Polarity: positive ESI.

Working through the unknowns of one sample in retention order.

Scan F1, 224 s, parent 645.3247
strong (>30%): 377.171 327.131 502.254
medium (5-30%): 86.096 [C5H12N+] 341.147 466.234 70.065 [C4H8N+] 359.160 520.239 [C27H35N3NaO6+] 395.159 120.081 [C8H10N+] 180.102 [C10H14NO2+] 378.174 645.324 [C34H46N4NaO7+ precursor] 72.081 [C4H10N+] 351.168 [C19H24N2NaO3+] 126.092 [C7H12NO+] 301.153 [C15H22N2NaO3+] 232.095 [C11H15NNaO3+] 329.149 [C18H21N2O4+] 129.102 [C6H13N2O+] 396.161
weak (<5%): 210.113 [C11H16NO3+] 84.081 [C5H10N+] 484.244 159.092 [C10H11N2+] 83.086 [C6H11+] 313.150 69.070 [C5H9+] 136.076 [C8H10NO+] 397.173 591.317 352.172 299.138 503.258 328.132
Best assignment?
Ion formula probably C34H46N4NaO7+. Another ion of the same compound would help confirm this.

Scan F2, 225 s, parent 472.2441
strong (>30%): 180.102 [C10H14NO2+]
medium (5-30%): 303.170 [C17H23N2O3+] 347.160 [C18H23N2O5+] 124.076 [C7H10NO+] 168.066 [C8H10NO3+]
weak (<5%): 181.105 86.096 472.243 [C25H34N3O6+ precursor] 348.164 304.173 346.147 166.086
Best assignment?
Ion formula probably C25H34N3O6+. Another ion of the same compound would help confirm this.

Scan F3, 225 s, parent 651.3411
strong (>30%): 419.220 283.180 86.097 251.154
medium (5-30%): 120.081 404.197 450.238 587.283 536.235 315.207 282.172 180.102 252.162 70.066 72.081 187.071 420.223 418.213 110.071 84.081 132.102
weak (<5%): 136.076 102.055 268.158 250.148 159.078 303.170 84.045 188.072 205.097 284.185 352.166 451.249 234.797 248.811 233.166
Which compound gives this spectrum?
Small ions: 120.081 C8H10N+, 86.097 C5H12N+, 84.081 C5H10N+, 72.081 C4H10N+, 70.066 C4H8N+. Commonly read as 120.081 (phenylalanine immonium), 86.097 (leucine or isoleucine immonium), though other structures fit. Formula: undetermined. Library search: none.
